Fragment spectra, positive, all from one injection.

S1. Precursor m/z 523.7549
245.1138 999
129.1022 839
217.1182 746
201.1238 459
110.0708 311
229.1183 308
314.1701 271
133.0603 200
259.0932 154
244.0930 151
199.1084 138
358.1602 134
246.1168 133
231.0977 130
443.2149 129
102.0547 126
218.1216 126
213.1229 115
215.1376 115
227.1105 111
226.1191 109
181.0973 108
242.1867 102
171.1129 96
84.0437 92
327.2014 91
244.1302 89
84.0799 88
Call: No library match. No confident formula. By mass alone: 102.0547 C4H8NO2+, 84.0799 C5H10N+. It comes off at 2.8 min.

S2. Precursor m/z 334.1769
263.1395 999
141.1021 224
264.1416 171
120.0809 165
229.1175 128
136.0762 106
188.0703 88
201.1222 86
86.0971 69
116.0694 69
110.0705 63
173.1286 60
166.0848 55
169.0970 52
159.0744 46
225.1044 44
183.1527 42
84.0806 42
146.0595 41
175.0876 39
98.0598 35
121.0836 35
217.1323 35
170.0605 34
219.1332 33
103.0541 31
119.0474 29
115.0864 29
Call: Tentatively Ala-Pro-Phe, CC(N)C(=O)N1CCCC1C(=O)NC(Cc1ccccc1)C(=O)O or a related isomer (C17H23N3O4, [M+H]+). Confidence 0.64. It comes off at 2.8 min.
Possible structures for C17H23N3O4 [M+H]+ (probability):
Ala-Pro-Phe, CC(N)C(=O)N1CCCC1C(=O)NC(Cc1ccccc1)C(=O)O (0.64)
other (0.36)
Peak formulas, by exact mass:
84.0806: C5H10N+
86.0971: C5H12N+
110.0705: C5H8N3+
116.0694: C5H10NO2+
120.0809: C8H10N+
136.0762: C8H10NO+
141.1021: C7H13N2O+
146.0595: C9H8NO+
166.0848: C9H12NO2+
169.0970: C8H13N2O2+
173.1286: C8H17N2O2+
188.0703: C11H10NO2+
201.1222: C9H17N2O3+
225.1044: C14H13N2O+
229.1175: C10H17N2O4+
263.1395: C14H19N2O3+ (loss of C3H5NO)

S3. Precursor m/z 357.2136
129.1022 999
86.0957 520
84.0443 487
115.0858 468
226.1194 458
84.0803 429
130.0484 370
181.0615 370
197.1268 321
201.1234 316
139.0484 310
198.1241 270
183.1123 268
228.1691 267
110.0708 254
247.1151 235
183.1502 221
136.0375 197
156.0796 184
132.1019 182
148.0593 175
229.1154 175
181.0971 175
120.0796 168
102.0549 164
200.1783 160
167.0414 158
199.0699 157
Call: Ion C16H29N4O5+, likely [M+H]+ of C16H28N4O5; structure open. A better scan would help confirm this. Confidence 0.86. It comes off at 2.9 min.
Possible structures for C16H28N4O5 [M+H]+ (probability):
Pro-Gln-Ile, CCC(C)C(NC(=O)C(CCC(N)=O)NC(=O)C1CCCN1)C(=O)O (0.14)
other (0.86)
Peak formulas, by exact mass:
84.0443: C4H6NO+
84.0803: C5H10N+
86.0957: C5H12N+
102.0549: C4H8NO2+
110.0708: C5H8N3+
115.0858: C5H11N2O+
120.0796: C8H10N+
129.1022: C6H13N2O+
132.1019: C6H14NO2+
156.0796: C11H10N+
181.0615: C8H9N2O3+
181.0971: C9H13N2O2+
183.1123: C9H15N2O2+
183.1502: C10H19N2O+
198.1241: C9H16N3O2+
199.0699: C8H11N2O4+
201.1234: C9H17N2O3+
226.1194: C10H16N3O3+
228.1691: C11H22N3O2+

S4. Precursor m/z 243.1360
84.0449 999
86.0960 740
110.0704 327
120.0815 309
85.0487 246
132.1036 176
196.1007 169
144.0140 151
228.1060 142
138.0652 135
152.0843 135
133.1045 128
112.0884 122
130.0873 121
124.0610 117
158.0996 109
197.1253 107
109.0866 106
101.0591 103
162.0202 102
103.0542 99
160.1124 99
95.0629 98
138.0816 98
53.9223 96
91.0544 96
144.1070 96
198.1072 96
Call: Ion C11H19N2O4+, likely [M+H]+ of C11H18N2O4; structure open. Class: Carboxylic acids and derivatives. A better scan would help confirm this. Confidence 0.78. It comes off at 2.9 min.
Possible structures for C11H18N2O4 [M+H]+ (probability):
Pyroglutamylleucine, CC(C)CC(NC(=O)C1CCC(=O)N1)C(=O)O (0.15)
2-[(5-oxopyrrolidine-2-carbonyl)amino]hexanoic acid, CCCCC(NC(=O)C1CCC(=O)N1)C(=O)O (0.03)
PyroglutamylIsoleucine, CCC(C)C(NC(=O)C1CCC(=O)N1)C(=O)O (0.03)
other (0.79)
Peak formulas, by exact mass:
84.0449: C4H6NO+
86.0960: C5H12N+
91.0544: C7H7+
101.0591: C5H9O2+
103.0542: C8H7+
120.0815: C8H10N+
124.0610: C3H10NO4+
130.0873: C6H12NO2+
132.1036: C6H14NO2+

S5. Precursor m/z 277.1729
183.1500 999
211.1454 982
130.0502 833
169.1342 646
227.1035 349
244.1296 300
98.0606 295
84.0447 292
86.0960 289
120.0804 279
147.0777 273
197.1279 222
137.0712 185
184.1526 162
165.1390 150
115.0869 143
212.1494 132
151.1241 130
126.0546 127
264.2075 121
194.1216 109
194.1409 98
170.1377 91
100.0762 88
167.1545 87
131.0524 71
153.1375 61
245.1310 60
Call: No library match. No confident formula. By mass alone: 151.1241 C9H15N2+, 115.0869 C5H11N2O+, 86.0960 C5H12N+. Commonly read as 86.0960 (leucine or isoleucine immonium), though other structures fit. It comes off at 3.0 min.

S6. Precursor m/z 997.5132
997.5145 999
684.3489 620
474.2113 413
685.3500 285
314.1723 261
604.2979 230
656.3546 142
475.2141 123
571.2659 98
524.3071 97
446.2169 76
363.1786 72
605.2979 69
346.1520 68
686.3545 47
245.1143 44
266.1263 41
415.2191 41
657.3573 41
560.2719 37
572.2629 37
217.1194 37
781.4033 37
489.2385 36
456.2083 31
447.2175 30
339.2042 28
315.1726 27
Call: Ion C46H69N12O13+, likely [M+H]+ of C46H68N12O13; structure open. Confidence 0.71. It comes off at 3.1 min.
Possible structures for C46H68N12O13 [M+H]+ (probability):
CC(C)CC(NC(=O)C1CCCN1C(=O)C(CCC(N)=O)NC(=O)C(Cc1cnc[nH]1)NC(=O)C1CCCN1C(=O)C1CCC(=O)N1)C(=O)N1CCCC1C(=O)N1CCCC1C(=O)NC(C(=O)O)C(C)O (in silico) (0.08)
CCC(C)C(NC(=O)C1CCCN1C(=O)C(CCC(N)=O)NC(=O)C(Cc1cnc[nH]1)NC(=O)C1CCCN1C(=O)C1CCC(=O)N1)C(=O)N1CCCC1C(=O)N1CCCC1C(=O)NC(C(=O)O)C(C)O (in silico) (0.03)
other (0.89)

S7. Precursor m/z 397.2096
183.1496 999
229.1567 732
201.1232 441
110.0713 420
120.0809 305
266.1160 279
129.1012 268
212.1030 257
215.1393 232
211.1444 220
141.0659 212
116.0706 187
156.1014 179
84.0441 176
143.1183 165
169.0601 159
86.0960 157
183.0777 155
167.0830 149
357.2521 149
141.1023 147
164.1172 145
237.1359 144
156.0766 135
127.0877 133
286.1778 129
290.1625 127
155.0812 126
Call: Ion C18H29N4O6+, likely [M+H]+ of C18H28N4O6; structure open. Confidence 0.85. It comes off at 3.1 min.
Peak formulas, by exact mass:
84.0441: C4H6NO+
86.0960: C5H12N+
110.0713: C5H8N3+
116.0706: C5H10NO2+
120.0809: C8H10N+
127.0877: C6H11N2O+
129.1012: C6H13N2O+
141.0659: C6H9N2O2+
141.1023: C7H13N2O+
143.1183: C7H15N2O+
155.0812: C7H11N2O2+
156.0766: C6H10N3O2+
156.1014: C8H14NO2+
164.1172: C9H14N3+
167.0830: C8H11N2O2+
169.0601: C7H9N2O3+
183.0777: C8H11N2O3+
183.1496: C10H19N2O+
201.1232: C9H17N2O3+
211.1444: C11H19N2O2+
212.1030: C9H14N3O3+
215.1393: C10H19N2O3+
286.1778: C13H24N3O4+

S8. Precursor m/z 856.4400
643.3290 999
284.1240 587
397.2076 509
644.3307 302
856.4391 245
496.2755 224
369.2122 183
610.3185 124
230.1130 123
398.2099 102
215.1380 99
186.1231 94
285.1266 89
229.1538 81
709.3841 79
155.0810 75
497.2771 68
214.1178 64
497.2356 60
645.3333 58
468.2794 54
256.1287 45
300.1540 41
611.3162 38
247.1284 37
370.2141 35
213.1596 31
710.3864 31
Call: Ion C37H62N9O14+, likely [M+H]+ of C37H61N9O14; structure open. Confidence 0.85. It comes off at 3.2 min.
Possible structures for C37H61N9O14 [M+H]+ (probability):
CCC(C)C(NC(=O)C(CCC(=O)O)NC(=O)CNC(=O)C1CCCN1C(=O)C(NC(=O)C(N)CC(N)=O)C(C)C)C(=O)NC(C(=O)NC(CCC(=O)O)C(=O)O)C(C)C (in silico) (0.07)
CC(C)CC(NC(=O)C(CCC(=O)O)NC(=O)CNC(=O)C1CCCN1C(=O)C(NC(=O)C(N)CC(N)=O)C(C)C)C(=O)NC(C(=O)NC(CCC(=O)O)C(=O)O)C(C)C (in silico) (0.04)
other (0.89)
Peak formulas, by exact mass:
155.0810: C7H11N2O2+
856.4391: C37H62N9O14+ (precursor)

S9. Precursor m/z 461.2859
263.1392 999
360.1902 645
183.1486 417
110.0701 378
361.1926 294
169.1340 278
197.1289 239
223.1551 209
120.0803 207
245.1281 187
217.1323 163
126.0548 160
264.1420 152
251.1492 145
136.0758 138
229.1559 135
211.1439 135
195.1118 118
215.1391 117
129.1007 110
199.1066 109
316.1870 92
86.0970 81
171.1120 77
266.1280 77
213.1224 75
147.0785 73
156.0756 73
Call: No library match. Candidate ion formulas, none certain: C22H41N2O8+, score 0.25. By mass alone: 86.0970 C5H12N+. It comes off at 3.2 min.

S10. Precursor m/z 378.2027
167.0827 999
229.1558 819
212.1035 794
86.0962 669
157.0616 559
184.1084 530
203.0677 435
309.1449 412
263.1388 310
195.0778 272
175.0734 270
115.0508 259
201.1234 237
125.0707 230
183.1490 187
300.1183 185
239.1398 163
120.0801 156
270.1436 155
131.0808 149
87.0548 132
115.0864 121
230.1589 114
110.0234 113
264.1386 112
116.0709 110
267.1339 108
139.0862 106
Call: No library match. Candidate ion formulas, none certain: C19H28N3O5+, score 0.14. By mass alone: 116.0709 C5H10NO2+, 115.0864 C5H11N2O+, 87.0548 C3H7N2O+, 86.0962 C5H12N+. Commonly read as 86.0962 (leucine or isoleucine immonium), though other structures fit. It comes off at 3.4 min.

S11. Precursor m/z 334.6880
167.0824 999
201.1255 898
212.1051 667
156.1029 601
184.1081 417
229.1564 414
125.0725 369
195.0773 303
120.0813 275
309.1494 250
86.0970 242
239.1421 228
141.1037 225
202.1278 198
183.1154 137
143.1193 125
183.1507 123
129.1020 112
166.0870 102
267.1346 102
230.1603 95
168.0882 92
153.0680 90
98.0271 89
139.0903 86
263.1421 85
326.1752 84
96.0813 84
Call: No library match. No confident formula. By mass alone: 86.0970 C5H12N+. Commonly read as 86.0970 (leucine or isoleucine immonium), though other structures fit. It comes off at 3.4 min.

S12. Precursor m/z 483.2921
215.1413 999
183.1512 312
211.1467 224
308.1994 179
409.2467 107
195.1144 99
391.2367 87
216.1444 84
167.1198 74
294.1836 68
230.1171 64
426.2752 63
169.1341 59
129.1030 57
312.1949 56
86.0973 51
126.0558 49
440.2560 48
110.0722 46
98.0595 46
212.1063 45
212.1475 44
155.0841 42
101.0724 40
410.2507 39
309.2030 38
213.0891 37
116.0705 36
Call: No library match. No confident formula. By mass alone: 167.1198 C9H15N2O+, 86.0973 C5H12N+. It comes off at 3.4 min.

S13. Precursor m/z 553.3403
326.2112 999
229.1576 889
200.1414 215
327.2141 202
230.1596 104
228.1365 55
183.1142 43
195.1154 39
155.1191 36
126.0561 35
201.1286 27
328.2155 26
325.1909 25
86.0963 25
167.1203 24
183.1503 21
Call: Tentatively CCC(C)C(NC(=O)C(N)CC(N)=O)C(=O)N1CCCC1C(=O)N1CCCC1C(=O)NC(CC(C)C)C(=O)O or a related isomer (C26H44N6O7, [M+H]+). Class: Polypeptides. A better scan would help confirm this. Confidence 0.52. It comes off at 3.5 min.
Possible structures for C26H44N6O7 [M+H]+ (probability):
CCC(C)C(NC(=O)C(N)CC(N)=O)C(=O)N1CCCC1C(=O)N1CCCC1C(=O)NC(CC(C)C)C(=O)O (0.28)
CCC(C)C(NC(=O)C1CCCN1C(=O)C1CCCN1C(=O)C(NC(=O)C(N)CC(N)=O)C(C)CC)C(=O)O (in silico) (0.08)
other (0.64)
Peak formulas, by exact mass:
183.1142: C9H15N2O2+
229.1576: C16H21O+

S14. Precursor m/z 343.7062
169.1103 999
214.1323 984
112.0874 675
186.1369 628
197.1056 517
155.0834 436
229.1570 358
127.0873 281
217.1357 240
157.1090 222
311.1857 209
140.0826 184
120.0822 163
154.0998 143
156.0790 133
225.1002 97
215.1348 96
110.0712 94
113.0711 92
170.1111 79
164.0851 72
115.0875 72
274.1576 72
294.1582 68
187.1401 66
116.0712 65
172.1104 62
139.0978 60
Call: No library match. No confident formula. By mass alone: 116.0712 C5H10NO2+, 115.0875 C5H11N2O+. It comes off at 3.5 min.

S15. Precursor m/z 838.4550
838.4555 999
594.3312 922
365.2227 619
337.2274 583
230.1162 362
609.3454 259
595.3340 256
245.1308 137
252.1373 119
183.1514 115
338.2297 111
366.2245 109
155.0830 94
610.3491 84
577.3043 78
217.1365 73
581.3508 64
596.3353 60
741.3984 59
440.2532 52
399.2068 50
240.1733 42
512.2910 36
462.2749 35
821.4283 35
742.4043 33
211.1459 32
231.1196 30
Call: Best ion formula, uncertain: C41H60N9O10+. A better scan would help confirm this. Confidence 0.68. It comes off at 3.5 min.
Possible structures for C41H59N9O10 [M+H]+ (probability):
CCC(C)C(NC(=O)C1CCCN1C(=O)CNC(=O)C1CCCN1C(=O)C(Cc1ccccc1)NC(=O)C1CCCN1)C(=O)N1CCCC1C(=O)NC(CC(N)=O)C(=O)O (0.33)
CC(C)CC(NC(=O)C1CCCN1C(=O)CNC(=O)C1CCCN1C(=O)C(Cc1ccccc1)NC(=O)C1CCCN1)C(=O)N1CCCC1C(=O)NC(CC(N)=O)C(=O)O (in silico) (0.03)
other (0.64)
Peak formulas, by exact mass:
155.0830: C7H11N2O2+
183.1514: C10H19N2O+
741.3984: C36H53N8O9+ (loss of C5H7NO)
838.4555: C41H60N9O10+ (precursor)

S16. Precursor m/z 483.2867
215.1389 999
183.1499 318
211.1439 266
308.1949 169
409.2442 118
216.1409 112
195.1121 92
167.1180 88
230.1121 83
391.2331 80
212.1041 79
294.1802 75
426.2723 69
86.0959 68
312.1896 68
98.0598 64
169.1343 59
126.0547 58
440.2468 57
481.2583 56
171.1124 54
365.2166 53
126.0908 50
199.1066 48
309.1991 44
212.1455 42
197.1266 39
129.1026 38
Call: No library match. Candidate ion formulas, none certain: C28H39N2O5+, score 0.14. By mass alone: 86.0959 C5H12N+. It comes off at 3.6 min.

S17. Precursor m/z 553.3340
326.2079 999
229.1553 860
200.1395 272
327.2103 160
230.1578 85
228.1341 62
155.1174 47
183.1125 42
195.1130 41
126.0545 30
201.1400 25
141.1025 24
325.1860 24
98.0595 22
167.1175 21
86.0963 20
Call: Ion C26H45N6O7+, likely [M+H]+ of C26H44N6O7; structure open. Class: Polypeptides. Confidence 0.89. It comes off at 3.6 min.
Possible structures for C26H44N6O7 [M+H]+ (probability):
CCC(C)C(NC(=O)C(N)CC(N)=O)C(=O)N1CCCC1C(=O)N1CCCC1C(=O)NC(CC(C)C)C(=O)O (0.47)
other (0.53)
Peak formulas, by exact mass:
155.1174: C8H15N2O+
183.1125: C9H15N2O2+
195.1130: C10H15N2O2+
200.1395: C9H18N3O2+
228.1341: C10H18N3O3+
229.1553: C11H21N2O3+

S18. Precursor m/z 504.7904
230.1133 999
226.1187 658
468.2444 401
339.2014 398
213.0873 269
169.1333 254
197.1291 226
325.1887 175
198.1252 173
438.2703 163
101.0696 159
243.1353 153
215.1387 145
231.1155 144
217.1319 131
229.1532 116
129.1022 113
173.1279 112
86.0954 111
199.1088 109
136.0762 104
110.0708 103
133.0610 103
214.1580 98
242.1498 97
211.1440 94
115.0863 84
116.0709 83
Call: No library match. No confident formula. By mass alone: 116.0709 C5H10NO2+, 115.0863 C5H11N2O+, 101.0696 C4H9N2O+, 86.0954 C5H12N+. It comes off at 3.6 min.

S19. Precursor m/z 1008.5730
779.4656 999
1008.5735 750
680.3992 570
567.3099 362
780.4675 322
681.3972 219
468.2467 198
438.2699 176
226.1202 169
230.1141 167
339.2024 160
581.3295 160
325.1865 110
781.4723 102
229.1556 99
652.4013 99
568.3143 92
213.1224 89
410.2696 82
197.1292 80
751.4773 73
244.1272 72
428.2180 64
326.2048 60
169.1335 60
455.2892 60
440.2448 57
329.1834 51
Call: Tentatively CCC(C)C(NC(=O)C(CCC(=O)O)NC(=O)C(CC(C)C)NC(=O)C(CCC(N)=O)NC(=O)C1CCCN1C(=O)C(N)C(C)C)C(=O)NC(C(=O)N1CCCC1C(=O)NC(CC(N)=O)C(=O)O)C(C)C or a related isomer (C46H77N11O14, [M+H]+). Confidence 0.61. It comes off at 3.6 min.
Possible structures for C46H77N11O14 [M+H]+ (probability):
CCC(C)C(NC(=O)C(CCC(=O)O)NC(=O)C(CC(C)C)NC(=O)C(CCC(N)=O)NC(=O)C1CCCN1C(=O)C(N)C(C)C)C(=O)NC(C(=O)N1CCCC1C(=O)NC(CC(N)=O)C(=O)O)C(C)C (0.61)
other (0.39)
Peak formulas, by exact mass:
169.1335: C9H17N2O+
197.1292: C10H17N2O2+
229.1556: C11H21N2O3+
1008.5735: C46H78N11O14+ (precursor)

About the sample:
Source given for the study: environmental samples
Instrument: maXis
Preparation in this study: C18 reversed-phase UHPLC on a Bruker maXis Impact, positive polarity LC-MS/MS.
Material: bacterial isolate
Setting: cave
Title: Cave Bacteria Metabolic Profiling
Tags: Cave Bacteria
